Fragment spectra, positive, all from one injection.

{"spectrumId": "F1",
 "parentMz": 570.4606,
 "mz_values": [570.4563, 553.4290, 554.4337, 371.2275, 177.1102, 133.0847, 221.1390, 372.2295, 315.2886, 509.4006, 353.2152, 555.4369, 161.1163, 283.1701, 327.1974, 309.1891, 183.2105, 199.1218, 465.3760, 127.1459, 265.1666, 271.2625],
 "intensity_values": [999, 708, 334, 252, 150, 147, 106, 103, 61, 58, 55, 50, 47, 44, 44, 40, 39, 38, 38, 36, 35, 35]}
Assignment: Likely formula C29H60O9 ([M+NH4]+, ion C29H64NO9+). Estimated probability 0.78. tR 6.7 min.
Candidates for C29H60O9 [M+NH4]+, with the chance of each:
- CCCCCCCCCCCCCOCCOCCOCCOCCOCCOCCOCCOCCO, p=0.24
- none of these, p=0.76
Fragment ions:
- 127.1459 C9H19+
- 133.0847 C6H13O3+
- 161.1163 C8H17O3+
- 177.1102 C8H17O4+
- 183.2105 C13H27+
- 221.1390 C10H21O5+
- 271.2625 C17H35O2+
- 309.1891 C14H29O7+
- 327.1974 C14H31O8+
- 371.2275 C16H35O9+
- 465.3760 C25H53O7+
- 509.4006 C27H57O8+
- 553.4290 C29H61O9+
- 570.4563 C29H64NO9+ precursor

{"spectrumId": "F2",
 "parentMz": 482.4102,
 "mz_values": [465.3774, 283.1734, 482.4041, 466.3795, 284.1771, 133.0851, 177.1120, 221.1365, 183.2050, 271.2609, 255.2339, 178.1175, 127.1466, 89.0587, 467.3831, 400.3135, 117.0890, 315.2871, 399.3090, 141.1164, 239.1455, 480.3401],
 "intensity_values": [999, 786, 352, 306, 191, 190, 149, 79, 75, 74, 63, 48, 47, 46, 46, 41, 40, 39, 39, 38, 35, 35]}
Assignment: Likely formula C25H52O7 ([M+NH4]+, ion C25H56NO7+). Estimated probability 0.86. tR 6.9 min.
Candidates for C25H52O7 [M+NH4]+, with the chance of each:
- CCCCCCCCCCCCCOCCOCCOCCOCCOCCOCCO, p=0.33
- CC(C)CCCCCCCCCCOCCOCCOCCOCCOCCOCCO, p=0.15
- none of these, p=0.52
Fragment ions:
- 117.0890 C6H13O2+
- 127.1466 C9H19+
- 283.1734 C12H27O7+
- 465.3774 C25H53O7+
- 482.4041 C25H56NO7+ precursor

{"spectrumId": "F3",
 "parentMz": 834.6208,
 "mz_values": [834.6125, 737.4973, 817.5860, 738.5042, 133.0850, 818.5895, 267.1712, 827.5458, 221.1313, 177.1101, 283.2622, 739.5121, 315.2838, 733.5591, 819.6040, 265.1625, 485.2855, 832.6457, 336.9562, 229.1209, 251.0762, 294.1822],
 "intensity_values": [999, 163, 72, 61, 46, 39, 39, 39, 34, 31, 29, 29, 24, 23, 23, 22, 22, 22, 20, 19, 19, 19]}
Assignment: Likely formula C41H84O15 ([M+NH4]+, ion C41H88NO15+). This scan alone may not settle the call. Estimated probability 0.73. tR 6.7 min.
Candidates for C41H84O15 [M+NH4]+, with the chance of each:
- CCCCCCCCCCCCCOCCOCCOCCOCCOCCOCCOCCOCCOCCOCCOCCOCCOCCOCCO, p=0.13
- CC(C)CCCCCCCCCCOCCOCCOCCOCCOCCOCCOCCOCCOCCOCCOCCOCCOCCOCCO, p=0.04
- none of these, p=0.83
Fragment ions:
- 133.0850 C6H13O3+
- 177.1101 C8H17O4+
- 221.1313 C17H17+
- 229.1209 C15H17O2+
- 251.0762 C9H15O8+
- 265.1625 C12H25O6+
- 267.1712 C19H23O+
- 283.2622 C18H35O2+
- 294.1822 C20H24NO+
- 315.2838 C19H39O3+
- 739.5121 C38H75O13+
- 817.5860 C41H85O15+
- 834.6125 C41H88NO15+ precursor

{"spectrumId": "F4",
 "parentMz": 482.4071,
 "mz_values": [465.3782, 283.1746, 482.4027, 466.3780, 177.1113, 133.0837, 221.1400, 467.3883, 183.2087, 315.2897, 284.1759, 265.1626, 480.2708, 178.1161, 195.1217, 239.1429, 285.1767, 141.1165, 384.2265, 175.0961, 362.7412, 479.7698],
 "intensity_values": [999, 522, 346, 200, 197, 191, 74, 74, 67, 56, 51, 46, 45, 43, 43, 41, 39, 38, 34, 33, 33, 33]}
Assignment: Likely formula C25H52O7 ([M+NH4]+, ion C25H56NO7+). Estimated probability 0.86. tR 6.7 min.
Candidates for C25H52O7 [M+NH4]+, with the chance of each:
- CCCCCCCCCCCCCOCCOCCOCCOCCOCCOCCO, p=0.33
- CC(C)CCCCCCCCCCOCCOCCOCCOCCOCCOCCO, p=0.15
- none of these, p=0.52
Fragment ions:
- 183.2087 C13H27+
- 195.1217 C8H19O5+
- 265.1626 C12H25O6+
- 283.1746 C12H27O7+
- 465.3782 C25H53O7+
- 482.4027 C25H56NO7+ precursor

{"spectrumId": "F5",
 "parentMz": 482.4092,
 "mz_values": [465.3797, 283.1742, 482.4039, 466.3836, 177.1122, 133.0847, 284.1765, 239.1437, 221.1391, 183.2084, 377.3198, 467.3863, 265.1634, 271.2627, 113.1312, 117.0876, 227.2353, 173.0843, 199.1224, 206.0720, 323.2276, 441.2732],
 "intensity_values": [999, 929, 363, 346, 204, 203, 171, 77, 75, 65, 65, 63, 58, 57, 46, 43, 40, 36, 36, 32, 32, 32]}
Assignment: Likely formula C25H52O7 ([M+NH4]+, ion C25H56NO7+). Estimated probability 0.86. tR 6.7 min.
Candidates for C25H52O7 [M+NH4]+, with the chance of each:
- CCCCCCCCCCCCCOCCOCCOCCOCCOCCOCCO, p=0.33
- CC(C)CCCCCCCCCCOCCOCCOCCOCCOCCOCCO, p=0.15
- none of these, p=0.52
Fragment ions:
- 113.1312 C8H17+
- 183.2084 C13H27+
- 227.2353 C15H31O+
- 265.1634 C12H25O6+
- 283.1742 C12H27O7+
- 377.3198 C21H45O5+
- 465.3797 C25H53O7+
- 482.4039 C25H56NO7+ precursor

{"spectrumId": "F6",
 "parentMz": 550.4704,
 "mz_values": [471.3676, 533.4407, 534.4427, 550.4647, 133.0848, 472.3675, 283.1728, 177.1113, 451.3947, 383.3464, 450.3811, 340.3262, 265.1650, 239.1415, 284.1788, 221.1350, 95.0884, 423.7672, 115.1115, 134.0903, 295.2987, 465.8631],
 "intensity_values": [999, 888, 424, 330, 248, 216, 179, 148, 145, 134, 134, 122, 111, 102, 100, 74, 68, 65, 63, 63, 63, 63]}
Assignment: Likely formula C30H60O7 ([M+NH4]+, ion C30H64NO7+). This scan alone may not settle the call. Estimated probability 0.76. tR 8.1 min.
Candidates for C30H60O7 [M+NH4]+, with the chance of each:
- CCCCCCCCC=CCCCCCCCCOCCOCCOCCOCCOCCOCCO, p=0.39
- none of these, p=0.61
Fragment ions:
- 115.1115 C7H15O+
- 221.1350 C10H21O5+
- 265.1650 C12H25O6+
- 283.1728 C12H27O7+
- 295.2987 C20H39O+
- 450.3811 C24H52NO6+
- 533.4407 C30H61O7+
- 550.4647 C30H64NO7+ precursor

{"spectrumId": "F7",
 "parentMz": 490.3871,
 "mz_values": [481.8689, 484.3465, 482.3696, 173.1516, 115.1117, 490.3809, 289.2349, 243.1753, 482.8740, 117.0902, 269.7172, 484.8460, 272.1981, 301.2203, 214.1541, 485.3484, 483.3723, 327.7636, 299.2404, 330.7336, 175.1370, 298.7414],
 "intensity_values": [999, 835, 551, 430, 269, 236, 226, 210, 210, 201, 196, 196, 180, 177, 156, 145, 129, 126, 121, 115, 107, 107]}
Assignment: Best ion formula, uncertain: C30H52NO4+. This scan alone may not settle the call. Some main peaks are unassigned, so the spectrum may be mixed. tR 8.0 min.

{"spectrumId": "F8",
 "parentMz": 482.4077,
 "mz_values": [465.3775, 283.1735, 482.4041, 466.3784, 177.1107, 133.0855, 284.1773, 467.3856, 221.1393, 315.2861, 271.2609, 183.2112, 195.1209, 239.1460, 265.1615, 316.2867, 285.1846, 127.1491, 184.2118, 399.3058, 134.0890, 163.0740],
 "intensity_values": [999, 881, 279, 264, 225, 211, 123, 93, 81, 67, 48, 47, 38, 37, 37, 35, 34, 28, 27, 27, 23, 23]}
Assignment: Likely formula C25H52O7 ([M+NH4]+, ion C25H56NO7+). Estimated probability 0.87. tR 6.8 min.
Candidates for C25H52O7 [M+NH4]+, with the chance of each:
- CCCCCCCCCCCCCOCCOCCOCCOCCOCCOCCO, p=0.33
- CC(C)CCCCCCCCCCOCCOCCOCCOCCOCCOCCO, p=0.15
- none of these, p=0.52
Fragment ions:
- 183.2112 C13H27+
- 283.1735 C12H27O7+
- 465.3775 C25H53O7+
- 482.4041 C25H56NO7+ precursor

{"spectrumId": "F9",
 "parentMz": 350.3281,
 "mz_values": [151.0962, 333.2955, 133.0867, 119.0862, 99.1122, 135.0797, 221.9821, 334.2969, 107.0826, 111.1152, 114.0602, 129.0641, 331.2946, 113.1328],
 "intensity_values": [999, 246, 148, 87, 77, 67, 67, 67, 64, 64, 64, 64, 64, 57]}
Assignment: Likely formula C19H40O4 ([M+NH4]+, ion C19H44NO4+). This scan alone may not settle the call. Estimated probability 0.72. tR 6.9 min.
Fragment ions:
- 111.1152 C8H15+
- 113.1328 C8H17+
- 119.0862 C9H11+
- 151.0962 C6H15O4+
- 333.2955 C19H41O4+

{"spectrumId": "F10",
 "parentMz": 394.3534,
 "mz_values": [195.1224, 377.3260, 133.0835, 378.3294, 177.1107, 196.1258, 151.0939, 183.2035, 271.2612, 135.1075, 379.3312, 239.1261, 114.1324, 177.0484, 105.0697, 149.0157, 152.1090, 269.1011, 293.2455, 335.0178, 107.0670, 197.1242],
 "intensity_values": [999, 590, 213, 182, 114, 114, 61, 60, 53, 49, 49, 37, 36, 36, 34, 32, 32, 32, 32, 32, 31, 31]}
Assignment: Likely formula C21H44O5 ([M+NH4]+, ion C21H48NO5+). Class: Organooxygen compounds. This scan alone may not settle the call. Estimated probability 0.86. tR 6.9 min.
Candidates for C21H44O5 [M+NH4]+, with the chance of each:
- 2-[2-[2-(2-tridecoxyethoxy)ethoxy]ethoxy]ethanol, CCCCCCCCCCCCCOCCOCCOCCOCCO, p=0.19
- 2-[2-[2-[2-(11-methyldodecoxy)ethoxy]ethoxy]ethoxy]ethanol, CC(C)CCCCCCCCCCOCCOCCOCCOCCO, p=0.08
- CCCCCCCCCC(C)CCOCCOCCOCCOCCO (in silico), p=0.03
- none of these, p=0.70
Fragment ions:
- 151.0939 C6H15O4+
- 195.1224 C8H19O5+
- 377.3260 C21H45O5+

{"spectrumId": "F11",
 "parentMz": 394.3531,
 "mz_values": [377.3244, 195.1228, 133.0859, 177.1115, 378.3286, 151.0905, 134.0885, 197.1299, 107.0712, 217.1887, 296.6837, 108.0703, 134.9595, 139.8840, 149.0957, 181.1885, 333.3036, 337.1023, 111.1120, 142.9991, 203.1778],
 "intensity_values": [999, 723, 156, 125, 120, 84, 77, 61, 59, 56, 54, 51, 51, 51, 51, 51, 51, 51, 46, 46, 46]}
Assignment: Likely formula C21H44O5 ([M+NH4]+, ion C21H48NO5+). Estimated probability 0.76. tR 6.7 min.
Candidates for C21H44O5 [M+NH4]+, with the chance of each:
- 2-[2-[2-(2-tridecoxyethoxy)ethoxy]ethoxy]ethanol, CCCCCCCCCCCCCOCCOCCOCCOCCO, p=0.10
- none of these, p=0.90
Fragment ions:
- 107.0712 C4H11O3+
- 149.0957 C10H13O+
- 195.1228 C8H19O5+
- 203.1778 C15H23+
- 377.3244 C21H45O5+

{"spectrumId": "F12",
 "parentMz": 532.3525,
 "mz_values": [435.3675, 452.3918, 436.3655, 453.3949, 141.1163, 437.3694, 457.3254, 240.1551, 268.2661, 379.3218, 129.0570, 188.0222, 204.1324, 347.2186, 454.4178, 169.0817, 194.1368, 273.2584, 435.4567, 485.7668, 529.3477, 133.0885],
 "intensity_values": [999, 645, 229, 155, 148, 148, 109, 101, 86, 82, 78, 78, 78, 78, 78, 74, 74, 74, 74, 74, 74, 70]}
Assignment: Best ion formula, uncertain: C24H54NO9S+. This scan alone may not settle the call. Estimated probability 0.72. tR 7.5 min.
Fragment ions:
- 188.0222 C3H10NO6S+
- 194.1368 C8H20NO4+
- 435.3675 C24H51O6+
- 436.3655 C23H50NO6+

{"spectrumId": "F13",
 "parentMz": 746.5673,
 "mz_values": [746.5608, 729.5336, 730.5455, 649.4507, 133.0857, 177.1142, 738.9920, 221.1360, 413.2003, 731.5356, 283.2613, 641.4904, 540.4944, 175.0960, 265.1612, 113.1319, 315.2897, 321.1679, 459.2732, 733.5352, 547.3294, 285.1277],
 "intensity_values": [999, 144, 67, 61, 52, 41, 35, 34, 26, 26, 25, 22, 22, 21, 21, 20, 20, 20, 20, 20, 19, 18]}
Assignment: Best ion formula, uncertain: C37H80NO13+. This scan alone may not settle the call. Estimated probability 0.72. tR 6.7 min.
Fragment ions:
- 113.1319 C8H17+
- 133.0857 C6H13O3+
- 175.0960 C8H15O4+
- 221.1360 C10H21O5+
- 265.1612 C12H25O6+
- 283.2613 C18H35O2+
- 315.2897 C19H39O3+
- 321.1679 C18H25O5+
- 459.2732 C20H43O11+
- 547.3294 C24H51O13+
- 729.5336 C37H77O13+
- 746.5608 C37H80NO13+ precursor

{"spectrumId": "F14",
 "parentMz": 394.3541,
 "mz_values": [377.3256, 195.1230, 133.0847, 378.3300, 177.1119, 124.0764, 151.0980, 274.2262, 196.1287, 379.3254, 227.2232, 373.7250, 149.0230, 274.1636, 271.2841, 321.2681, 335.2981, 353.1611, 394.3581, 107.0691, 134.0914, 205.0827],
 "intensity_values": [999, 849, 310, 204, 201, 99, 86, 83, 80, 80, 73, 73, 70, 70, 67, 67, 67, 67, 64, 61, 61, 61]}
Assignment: Likely formula C21H44O5 ([M+NH4]+, ion C21H48NO5+). Estimated probability 0.76. tR 6.7 min.
Candidates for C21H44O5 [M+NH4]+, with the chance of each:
- 2-[2-[2-(2-tridecoxyethoxy)ethoxy]ethoxy]ethanol, CCCCCCCCCCCCCOCCOCCOCCOCCO, p=0.10
- none of these, p=0.90
Fragment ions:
- 107.0691 C4H11O3+
- 195.1230 C8H19O5+
- 377.3256 C21H45O5+

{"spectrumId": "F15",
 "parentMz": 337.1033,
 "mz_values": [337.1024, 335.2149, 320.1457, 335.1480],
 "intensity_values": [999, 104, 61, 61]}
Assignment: Ion formula C18H18NaO5+; adduct and structure open. This ion alone may not settle the call. tR 7.5 min.

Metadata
Sample origin: Homo sapiens
Instrument: maXis
Preparation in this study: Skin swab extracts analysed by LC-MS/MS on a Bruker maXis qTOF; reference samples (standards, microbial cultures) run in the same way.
Material: skin swab
Title: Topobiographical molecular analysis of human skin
